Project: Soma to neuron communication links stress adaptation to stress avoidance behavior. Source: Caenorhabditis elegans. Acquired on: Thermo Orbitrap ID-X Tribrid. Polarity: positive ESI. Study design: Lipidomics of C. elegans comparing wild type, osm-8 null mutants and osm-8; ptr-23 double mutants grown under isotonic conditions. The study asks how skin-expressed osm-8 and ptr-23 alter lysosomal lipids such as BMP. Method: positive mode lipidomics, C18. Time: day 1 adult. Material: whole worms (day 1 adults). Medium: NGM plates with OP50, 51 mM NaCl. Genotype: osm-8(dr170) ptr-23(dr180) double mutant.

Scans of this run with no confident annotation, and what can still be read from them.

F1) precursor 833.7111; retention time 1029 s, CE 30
msms = {259.9457: 2, 258.7146: 1, 204.8720: 2, 185.0776: 5, 184.0732: (100, "C5H15NO4P+"), 125.0003: 3, 102.1274: 1}
Annotation: Ion C47H98N2O7P+, likely [M+H]+ of C47H97N2O7P; structure open.

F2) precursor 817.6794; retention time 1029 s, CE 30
msms = {251.2554: 2, 250.2528: 2, 185.0766: 6, 184.0732: (100, "C5H15NO4P+"), 124.9999: 2, 86.0960: 2}
Annotation: Ion C46H94N2O7P+, likely [M+NH4]+ of C46H90NO7P; structure open. A better scan would help confirm this.

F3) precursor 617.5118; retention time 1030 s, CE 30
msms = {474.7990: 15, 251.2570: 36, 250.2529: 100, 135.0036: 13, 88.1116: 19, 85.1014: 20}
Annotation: Best ion formula, uncertain: C37H70NaO5+. A better scan would help confirm this.

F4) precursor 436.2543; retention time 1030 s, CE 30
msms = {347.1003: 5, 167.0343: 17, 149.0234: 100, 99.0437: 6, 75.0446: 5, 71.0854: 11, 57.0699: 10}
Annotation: Fragments with one fitting formula: 99.0437 C5H7O2+, 71.0854 C5H11+, 57.0699 C4H9+. The spectrum may be mixed.

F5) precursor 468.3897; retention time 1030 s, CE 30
msms = {283.1755: (71, "C12H27O7+"), 177.1118: 43, 143.9662: 32, 133.0859: 71, 89.0596: 100, 88.1120: 56, 50.9049: 30}
Annotation: Best ion formula, uncertain: C24H54NO7+. Likely class: Organooxygen compounds. The spectrum may be mixed.

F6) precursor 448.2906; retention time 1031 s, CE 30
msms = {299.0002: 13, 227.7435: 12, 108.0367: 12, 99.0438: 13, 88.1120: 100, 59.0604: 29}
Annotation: Fragments with one fitting formula: 99.0438 C5H7O2+, 88.1120 C5H14N+, 59.0604 C2H7N2+.

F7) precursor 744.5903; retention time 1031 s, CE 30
msms = {605.5867: (61, "C40H77O3+"), 407.3107: 21, 355.3106: 16, 354.3088: 32, 353.3055: 19, 341.2957: 47, 340.2928: 100, 339.2891: (59, "C21H39O3+"), 97.1008: (16, "C7H13+"), 85.1009: (27, "C6H13+")}
Annotation: Composition C42H83NO7P+; not identified further.

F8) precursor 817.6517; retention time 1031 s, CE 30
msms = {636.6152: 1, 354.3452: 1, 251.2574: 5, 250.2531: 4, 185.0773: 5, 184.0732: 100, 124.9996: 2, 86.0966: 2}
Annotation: Likely the lipid PC 38:1 (C46H90NO8P, [M+H]+). What was isolated is the M+1 isotope of that ion. The spectrum may be mixed.
